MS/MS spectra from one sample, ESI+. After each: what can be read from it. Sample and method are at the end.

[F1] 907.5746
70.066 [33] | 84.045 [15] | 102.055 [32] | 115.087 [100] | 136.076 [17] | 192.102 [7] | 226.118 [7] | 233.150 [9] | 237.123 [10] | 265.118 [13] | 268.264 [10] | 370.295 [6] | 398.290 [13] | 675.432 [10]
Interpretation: Small ions: 136.076 C8H10NO+, 115.087 C5H11N2O+, 102.055 C4H8NO2+, 84.045 C4H6NO+, 70.066 C4H8N+. Often a marker: 136.076 (tyrosine immonium), 70.066 (proline immonium); isomers are possible. RT = 5.0 min

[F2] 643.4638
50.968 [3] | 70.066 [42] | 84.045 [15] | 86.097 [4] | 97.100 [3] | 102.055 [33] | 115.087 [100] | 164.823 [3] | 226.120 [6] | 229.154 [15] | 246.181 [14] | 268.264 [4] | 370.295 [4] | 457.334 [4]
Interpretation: Small ions: 115.087 C5H11N2O+, 102.055 C4H8NO2+, 84.045 C4H6NO+, 70.066 C4H8N+. Often a marker: 84.045 (glutamate or glutamine fragment), 70.066 (proline immonium); isomers are possible. RT = 5.0 min

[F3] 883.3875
217.845 [23] | 217.872 [20] | 303.335 [5] | 404.203 [3] | 453.189 [100] (C24H30NaO7+)
Interpretation: Ion formula probably C48H60NaO14+. (p = 0.62). RT = 5.0 min

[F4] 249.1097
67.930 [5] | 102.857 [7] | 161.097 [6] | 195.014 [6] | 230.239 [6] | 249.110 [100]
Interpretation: Composition C12H18NaO4+; not identified further. This ion alone may not settle the call. RT = 5.1 min

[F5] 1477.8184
102.055 [9] (C4H8NO2+) | 115.087 [28] (C5H11N2O+) | 136.076 [17] (C8H10NO+) | 226.119 [31] (C10H16N3O3+) | 243.112 [10] (C12H13N5O+•) | 247.108 [9] (C13H15N2O3+) | 249.159 [9] (C12H19N5O+•) | 389.181 [7] | 620.308 [10] | 966.468 [6] | 980.467 [12] | 1449.813 [13] | 1459.799 [12] | 1477.823 [100] (precursor)
Interpretation: Tentatively CCCCCCCCCCCCCCC(O)CC(=O)NC(CCC(=O)O)C(=O)NC(CCCN)C(=O)NC1Cc2ccc(cc2)OC(=O)C(C(C)CC)NC(=O)C(Cc2ccc(O)cc2)NC(=O)C(CCC(N)=O)NC(=O)C2CCCN2C(=O)C(C)NC(=O)C(CCC(=O)O)NC(=O)C(C(C)O)NC1=O or a related isomer (C73H112N12O20, [M+H]+). Class: Peptidomimetics. (p = 0.52). RT = 5.1 min.
Ranked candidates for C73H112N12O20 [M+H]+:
  0.18 CCC(C)CCCCCCCCCCC(O)CC(=O)NC(CCC(=O)O)C(=O)NC(CCCN)C(=O)NC1Cc2ccc(cc2)OC(=O)C(C(C)CC)NC(=O)C(Cc2ccc(O)cc2)NC(=O)C(CCC(N)=O)NC(=O)C2CCCN2C(=O)C(C)NC(=O)C(CCC(=O)O)NC(=O)C(C(C)O)NC1=O
  0.07 CCCCCCCCCCCCCCC(O)CC(=O)NC(CCC(=O)O)C(=O)NC(CCCN)C(=O)NC1Cc2ccc(cc2)OC(=O)C(C(C)CC)NC(=O)C(Cc2ccc(O)cc2)NC(=O)C(CCC(N)=O)NC(=O)C2CCCN2C(=O)C(C)NC(=O)C(CCC(=O)O)NC(=O)C(C(C)O)NC1=O
  0.04 CCCCCCCCCCCC(C)CCC(O)C(=O)NC(CCC(=O)O)C(=O)NC(CCCN)C(=O)NC1Cc2ccc(cc2)OC(=O)C(C(C)CC)NC(=O)C(Cc2ccc(O)cc2)NC(=O)C(CCC(N)=O)NC(=O)C2CCCN2C(=O)C(C)NC(=O)C(CCC(=O)O)NC(=O)C(C(C)O)NC1=O
  0.03 CCC(C)C1NC(=O)C(Cc2ccc(O)cc2)NC(=O)C(CCC(N)=O)NC(=O)C2CCCN2C(=O)C(C)NC(=O)C(CCC(=O)O)NC(=O)C(C(C)O)NC(=O)C(NC(=O)C(CCCN)NC(=O)C(CCC(=O)O)NC(=O)CC(O)CCCCCCCCCCCC(C)C)Cc2ccc(cc2)OC1=O (in silico)
  0.03 SNA-60-367-4, CCC1NC(=O)C(CCC(=O)O)NC(=O)C(C(C)O)NC(=O)C(NC(=O)C(CCCN)NC(=O)C(CCC(=O)O)NC(=O)CC(O)CCCCCCCCCCC(C)C)Cc2ccc(cc2)OC(=O)C(C(C)CC)NC(=O)C(Cc2ccc(O)cc2)NC(=O)C(CCC(N)=O)NC(=O)C2CCCN2C1=O
  0.65 not listed

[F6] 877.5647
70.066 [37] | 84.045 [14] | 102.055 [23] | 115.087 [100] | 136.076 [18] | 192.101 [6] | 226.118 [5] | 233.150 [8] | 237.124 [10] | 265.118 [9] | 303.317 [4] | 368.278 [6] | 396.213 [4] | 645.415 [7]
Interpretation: Small ions: 136.076 C8H10NO+, 115.087 C5H11N2O+, 102.055 C4H8NO2+, 84.045 C4H6NO+, 70.066 C4H8N+. Often a marker: 136.076 (tyrosine immonium), 70.066 (proline immonium); isomers are possible. RT = 5.1 min

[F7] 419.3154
57.071 [50] (C4H9+) | 71.086 [100] (C5H11+) | 85.102 [53] (C6H13+) | 98.891 [4] | 149.023 [91] (C8H5O3+) | 198.791 [5] | 201.981 [4] | 209.238 [4] | 253.233 [4] | 303.332 [11]
Interpretation: Ion C26H43O4+, likely [M+H]+ of C26H42O4; structure open. (p = 0.97). RT = 5.1 min.
Ranked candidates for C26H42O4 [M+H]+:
  0.30 Diisononyl phthalate, CC(C)CCCCCCOC(=O)c1ccccc1C(=O)OCCCCCCC(C)C
  0.05 Bis(3,5,5-trimethylhexyl) phthalate, CC(CCOC(=O)c1ccccc1C(=O)OCCC(C)CC(C)(C)C)CC(C)(C)C
  0.03 bis(2,4-dimethylheptyl) benzene-1,2-dicarboxylate, CCCC(C)CC(C)COC(=O)c1ccccc1C(=O)OCC(C)CC(C)CCC
  0.62 not listed

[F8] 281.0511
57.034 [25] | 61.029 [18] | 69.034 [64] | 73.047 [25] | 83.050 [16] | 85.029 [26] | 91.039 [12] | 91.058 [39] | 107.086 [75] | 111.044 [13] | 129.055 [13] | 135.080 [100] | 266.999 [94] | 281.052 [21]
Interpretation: Likely siloxane background ion. This scan alone may not settle the call. (p = 0.93). RT = 5.1 min

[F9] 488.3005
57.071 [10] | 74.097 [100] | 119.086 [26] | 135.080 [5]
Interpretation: Ranked ion formulas (unconfirmed): C28H42NO6+ (81% of fragment height). Assuming C28H42NO6+: fragment formulas: 135.080 C9H11O+, 119.086 C9H11+, 74.097 C4H12N+, 57.071 C4H9+. RT = 5.1 min

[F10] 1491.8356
110.097 [26] (C7H12N+) | 115.087 [100] (C5H11N2O+) | 136.076 [51] (C8H10NO+) | 155.118 [19] (C8H15N2O+) | 222.843 [21] | 226.119 [76] (C10H16N3O3+) | 243.113 [23] (C14H15N2O2+) | 249.160 [35] (C14H21N2O2+) | 389.182 [22] | 523.262 [18] | 981.471 [21] | 1095.531 [26] | 1464.843 [50] | 1474.799 [49]
Interpretation: Ion C74H115N12O20+, likely [M+H]+ of C74H114N12O20; structure open. (p = 0.84). RT = 5.2 min.
Ranked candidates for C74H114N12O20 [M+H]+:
  0.16 Plipastatin B 1, CCCCCCCCCCCCCC(O)CC(=O)NC(CCC(=O)O)C(=O)NC(CCCN)C(=O)NC1Cc2ccc(cc2)OC(=O)C(C(C)CC)NC(=O)C(Cc2ccc(O)cc2)NC(=O)C(CCC(N)=O)NC(=O)C2CCCN2C(=O)C(C(C)C)NC(=O)C(CCC(=O)O)NC(=O)C(C(C)O)NC1=O
  0.05 CCCCCCCCCCCC(C)CCC(O)C(=O)NC(CCC(=O)O)C(=O)NC(CCCN)C(=O)NC1Cc2ccc(cc2)OC(=O)C(C(C)CC)NC(=O)C(Cc2ccc(O)cc2)NC(=O)C(CCC(N)=O)NC(=O)C2CCCN2C(=O)C(CC)NC(=O)C(CCC(=O)O)NC(=O)C(C(C)O)NC1=O
  0.04 CCC(C)CCCCCCCCCCC(O)CC(=O)NC(CCC(=O)O)C(=O)NC(CCCN)C(=O)NC1Cc2ccc(cc2)OC(=O)C(C(C)CC)N=C(O)C(Cc2ccc(O)cc2)N=C(O)C(CCC(N)=O)N=C(O)C2CCCN2C(=O)C(CC)N=C(O)C(CCC(=O)O)N=C(O)C(C(C)O)N=C1O
  0.75 not listed

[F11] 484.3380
50.073 [3] | 70.066 [34] (C4H8N+) | 84.045 [26] (C4H6NO+) | 102.055 [44] (C4H8NO2+) | 107.027 [4] | 115.087 [100] (C5H11N2O+) | 232.897 [4] | 240.232 [6] (C15H30NO+) | 303.317 [9] | 303.353 [6] | 477.531 [4]
Interpretation: Ion formula probably C25H46N3O6+. (p = 0.78). RT = 5.2 min

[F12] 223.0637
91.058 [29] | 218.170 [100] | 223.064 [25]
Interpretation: Likely metal adduct ion. This scan alone may not settle the call. (p = 0.82). RT = 5.2 min

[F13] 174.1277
65.066 [2] | 66.077 [2] | 106.066 [3] (C7H8N+ loss of C5H8) | 118.065 [10] (C8H8N+ loss of C4H8) | 132.081 [24] (C9H10N+ loss of C3H6) | 144.081 [3] (C10H10N+ loss of C2H6) | 145.089 [5] (C10H11N+•) | 146.096 [2] (C10H12N+ loss of C2H4) | 158.096 [3] (C11H12N+ loss of CH4) | 159.104 [8] (C11H13N+•) | 169.035 [3] | 174.128 [100] (precursor)
Interpretation: Likely 2,2,4-Trimethyl-1,2-dihydroquinoline, CC1=CC(C)(C)Nc2ccccc21 (C12H15N, [M+H]+). Class: Quinolines and derivatives. (p = 0.86). RT = 5.3 min.
Ranked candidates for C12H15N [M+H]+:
  0.86 2,2,4-Trimethyl-1,2-dihydroquinoline, CC1=CC(C)(C)Nc2ccccc21
  0.14 not listed

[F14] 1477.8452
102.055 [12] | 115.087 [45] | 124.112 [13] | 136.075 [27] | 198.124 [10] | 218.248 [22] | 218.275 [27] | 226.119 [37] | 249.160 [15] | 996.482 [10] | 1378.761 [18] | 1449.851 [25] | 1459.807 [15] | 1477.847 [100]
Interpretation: Ion C74H115N12O19+, likely [M+H]+ of C74H114N12O19; structure open. Class: Peptidomimetics. What was isolated is the M+2 isotope of that ion. (p = 0.76). RT = 5.3 min

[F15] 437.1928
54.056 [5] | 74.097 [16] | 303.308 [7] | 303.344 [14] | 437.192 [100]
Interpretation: Ion formula probably C24H30NaO6+. This scan alone may not settle the call. RT = 5.3 min

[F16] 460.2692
107.086 [10] (C8H11+) | 119.086 [100] (C9H11+) | 120.081 [8] (C8H10N+) | 135.080 [31] (C9H11O+) | 146.976 [4] | 175.952 [3]
Interpretation: Composition C26H38NO6+; not identified further. This scan alone may not settle the call. (p = 0.93). RT = 5.4 min

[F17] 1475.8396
102.055 [17] (C4H8NO2+) | 115.087 [46] (C5H11N2O+) | 124.112 [14] (C8H14N+) | 136.075 [34] (C8H10NO+) | 222.820 [19] | 226.119 [45] (C10H16N3O3+) | 249.159 [12] (C12H19N5O+•) | 389.182 [14] (C18H29O9+) | 994.480 [21] | 1108.546 [13] | 1376.751 [18] (C72H102N11O16+ loss of C2H13NO3) | 1447.841 [30] | 1457.819 [14] | 1475.840 [100] (precursor)
Interpretation: Ion C74H115N12O19+, likely [M+H]+ of C74H114N12O19; structure open. Class: Peptidomimetics. (p = 0.91). RT = 5.4 min.
Ranked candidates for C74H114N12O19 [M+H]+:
  0.19 SNA-60-367-17, CCC(C)C1N=C(O)C(Cc2ccc(O)cc2)N=C(O)C(CCC(N)=O)N=C(O)C2CCCN2C(=O)C(C(C)C)N=C(O)C(CCC(=O)O)N=C(O)C(C(C)O)N=C(O)C(NC(=O)C(CCCN)NC(=O)C(CCC(=O)O)NC(=O)CCCCCCCCCCCCC(C)C)Cc2ccc(cc2)OC1=O
  0.16 SNA-60-367-18, CCCCCCCCCCCCCCCC(=O)NC(CCC(=O)O)C(=O)NC(CCCN)C(=O)NC1Cc2ccc(cc2)OC(=O)C(C(C)CC)N=C(O)C(Cc2ccc(O)cc2)N=C(O)C(CCC(N)=O)N=C(O)C2CCCN2C(=O)C(C(C)C)N=C(O)C(CCC(=O)O)N=C(O)C(C(C)O)N=C1O
  0.65 not listed

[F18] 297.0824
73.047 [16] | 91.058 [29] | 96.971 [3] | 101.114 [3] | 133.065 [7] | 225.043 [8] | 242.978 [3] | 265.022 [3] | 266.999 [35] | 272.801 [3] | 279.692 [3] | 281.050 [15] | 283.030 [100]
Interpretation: Probably not a sample metabolite as such: iron adduct ion, FeC10H25O4S+. (p = 0.68). RT = 5.4 min

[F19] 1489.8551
115.087 [49] (C5H11N2O+) | 136.076 [27] (C8H10NO+) | 226.119 [52] (C10H16N3O3+) | 247.108 [12] (C13H15N2O3+) | 249.160 [18] (C14H21N2O2+) | 389.184 [12] (C20H21N8O+) | 620.311 [10] | 994.484 [22] | 1108.570 [15] | 1390.788 [17] (C70H108N11O18+ loss of C5H9NO) | 1461.867 [21] (C74H117N12O18+ loss of CO) | 1471.855 [17] | 1472.832 [11] (C75H114N11O19+ loss of NH3) | 1489.855 [100] (precursor)
Interpretation: Tentatively SNA-60-367-23, CCC(C)C1NC(=O)C(Cc2ccc(O)cc2)NC(=O)C(CCC(N)=O)NC(=O)C2CCCN2C(=O)C(C(C)C)NC(=O)C(CCC(=O)O)NC(=O)C(C(C)O)NC(=O)C(NC(=O)C(CCCN)NC(=O)C(CCC(=O)O)NC(=O)CCCCCCCCCCCCCC(C)C)Cc2ccc(cc2)OC1=O or a related isomer (C75H116N12O19, [M+H]+). Class: Peptidomimetics. (p = 0.52). RT = 5.4 min.
Ranked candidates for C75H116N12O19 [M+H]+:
  0.23 SNA-60-367-23, CCC(C)C1NC(=O)C(Cc2ccc(O)cc2)NC(=O)C(CCC(N)=O)NC(=O)C2CCCN2C(=O)C(C(C)C)NC(=O)C(CCC(=O)O)NC(=O)C(C(C)O)NC(=O)C(NC(=O)C(CCCN)NC(=O)C(CCC(=O)O)NC(=O)CCCCCCCCCCCCCC(C)C)Cc2ccc(cc2)OC1=O
  0.15 SNA-60-367-21, CCC(C)CCCCCCCCCCCCC(=O)NC(CCC(=O)O)C(=O)NC(CCCN)C(=O)NC1Cc2ccc(cc2)OC(=O)C(C(C)CC)NC(=O)C(Cc2ccc(O)cc2)NC(=O)C(CCC(N)=O)NC(=O)C2CCCN2C(=O)C(C(C)C)NC(=O)C(CCC(=O)O)NC(=O)C(C(C)O)NC1=O
  0.62 not listed

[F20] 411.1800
81.034 [10] (C5H5O+) | 83.050 [10] (C5H7O+) | 93.034 [5] (C6H5O+) | 111.044 [48] (C6H7O2+) | 133.065 [100] (C9H9O+) | 173.811 [4] | 379.335 [4]
Interpretation: Ion C24H27O6+, likely [M+H]+ of C24H26O6; structure open. (p = 0.76). RT = 5.4 min.
Ranked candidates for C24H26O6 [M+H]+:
  0.49 CCc1ccc(C(=O)OC2COC3C(OC(=O)c4ccc(CC)cc4)COC23)cc1
  0.51 not listed

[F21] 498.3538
70.066 [32] (C4H8N+) | 84.045 [23] (C4H6NO+) | 97.076 [2] | 102.055 [40] (C4H8NO2+) | 115.087 [100] (C5H11N2O+) | 226.118 [3] | 254.248 [8] (C16H32NO+) | 356.279 [2]
Interpretation: Ion formula probably C26H48N3O6+. (p = 0.82). RT = 5.5 min

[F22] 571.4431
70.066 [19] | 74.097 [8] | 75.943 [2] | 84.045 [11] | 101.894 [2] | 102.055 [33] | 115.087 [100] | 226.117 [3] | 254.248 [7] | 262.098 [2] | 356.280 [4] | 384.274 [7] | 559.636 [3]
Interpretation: Small ions: 115.087 C5H11N2O+, 102.055 C4H8NO2+, 84.045 C4H6NO+, 74.097 C4H12N+, 70.066 C4H8N+. Often a marker: 70.066 (proline immonium); isomers are possible. Ranked ion formulas (unconfirmed): C30H59N4O6+ (89% of fragment height). RT = 5.5 min

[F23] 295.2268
81.070 [23] (C6H9+) | 95.086 [24] (C7H11+) | 107.086 [16] (C8H11+) | 109.101 [14] (C8H13+) | 121.101 [16] (C9H13+) | 123.117 [21] (C9H15+) | 161.132 [13] (C12H17+) | 179.143 [32] (C12H19O+) | 193.159 [36] (C13H21O+) | 231.211 [32] (C17H27+ loss of CH2O2 + H2O) | 241.196 [27] (C18H25+ loss of 3 H2O) | 249.221 [86] (C17H29O+ loss of CH2O2) | 259.205 [21] | 277.216 [100] (C18H29O2+ loss of H2O)
Interpretation: Ion C18H31O3+, likely [M+H]+ of C18H30O3; structure open. (p = 0.86). RT = 5.5 min.
Ranked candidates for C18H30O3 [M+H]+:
  0.08 13-(3-oxocyclopenten-1-yl)tridecanoic acid, O=C(O)CCCCCCCCCCCCC1=CC(=O)CC1
  0.04 CCCCCC1=C(CCCCCCCC(=O)O)CCC1=O (in silico)
  0.04 8-((1R,5S)-2-oxo-5-pentylcyclopent-3-en-1-yl)octanoic acid, CCCCCC1C=CC(=O)C1CCCCCCCC(=O)O
  0.84 not listed

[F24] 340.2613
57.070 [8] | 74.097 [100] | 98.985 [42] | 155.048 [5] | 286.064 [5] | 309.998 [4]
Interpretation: Small ions: 74.097 C4H12N+, 57.070 C4H9+. Ranked ion formulas (unconfirmed): C21H35NNaO+ (75% of fragment height). RT = 5.6 min

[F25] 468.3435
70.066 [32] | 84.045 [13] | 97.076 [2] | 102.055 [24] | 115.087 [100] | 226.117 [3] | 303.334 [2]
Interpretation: Small ions: 115.087 C5H11N2O+, 102.055 C4H8NO2+, 84.045 C4H6NO+. RT = 5.6 min

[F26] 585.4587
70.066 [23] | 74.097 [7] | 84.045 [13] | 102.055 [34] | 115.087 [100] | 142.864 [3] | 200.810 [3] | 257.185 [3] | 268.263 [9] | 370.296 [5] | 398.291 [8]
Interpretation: Small ions: 115.087 C5H11N2O+, 102.055 C4H8NO2+, 84.045 C4H6NO+, 74.097 C4H12N+, 70.066 C4H8N+. Often a marker: 70.066 (proline immonium); isomers are possible. Ranked ion formulas (unconfirmed): C31H61N4O6+ (88% of fragment height). RT = 5.6 min

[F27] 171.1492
55.055 [12] (C4H7+) | 72.045 [93] (C3H6NO+ loss of C6H13N) | 83.086 [23] (C6H11+ loss of C3H8N2O) | 89.071 [100] (C3H9N2O+ loss of C6H10) | 100.112 [10] (C6H14N+ loss of C3H5NO) | 171.149 [93] (precursor)
Interpretation: Ion C9H19N2O+, likely [M+H]+ of C9H18N2O; structure open. (p = 0.89). RT = 5.6 min.
Ranked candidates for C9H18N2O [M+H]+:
  0.28 3-Cyclohexyl-1,1-dimethylurea, CN(C)C(=O)NC1CCCCC1
  0.72 not listed

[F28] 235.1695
57.071 [40] (C4H9+ (piece *C(C)(C)C)) | 64.088 [1] | 67.054 [1] | 81.070 [1] | 95.049 [1] | 123.044 [2] (C7H7O2+) | 179.107 [34] (C11H15O2+ (piece *c1cc(C=O)cc(C(C)(C)C)c1O)) | 180.938 [1] | 219.135 [1] | 235.169 [100] (precursor)
Interpretation: Likely 3,5-Ditert-butyl-4-hydroxybenzaldehyde, CC(C)(C)c1cc(C=O)cc(C(C)(C)C)c1O (C15H22O2, [M+H]+). (p = 0.88). RT = 5.7 min.
Ranked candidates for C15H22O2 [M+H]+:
  0.88 3,5-Ditert-butyl-4-hydroxybenzaldehyde, CC(C)(C)c1cc(C=O)cc(C(C)(C)C)c1O
  0.06 3,5-Di-tert-butylsalicylaldehyde, CC(C)(C)c1cc(C=O)c(O)c(C(C)(C)C)c1
  0.06 not listed

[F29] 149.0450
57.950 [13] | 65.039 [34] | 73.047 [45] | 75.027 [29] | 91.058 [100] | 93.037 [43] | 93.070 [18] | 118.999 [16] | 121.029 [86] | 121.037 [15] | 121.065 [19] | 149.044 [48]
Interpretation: Unknown. RT = 5.7 min

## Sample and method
Organisms in the study include: Botrytis cinerea, Bacillus subtilis
Acquired on: Q Exactive HF
Study design: Time-course untargeted metabolomics of Botrytis cinerea monocultures and cocultures with wild-type or extracellular matrix mutant Bacillus subtilis at 6, 24 and 48 h. Cell fractions were extracted with methanol and supernatants with ethyl acetate. Botrytis was also treated with purified TasA or fengycin.
Method: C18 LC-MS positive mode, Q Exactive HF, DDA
Title: Botrytis-Bacillus - Interaction
Tags: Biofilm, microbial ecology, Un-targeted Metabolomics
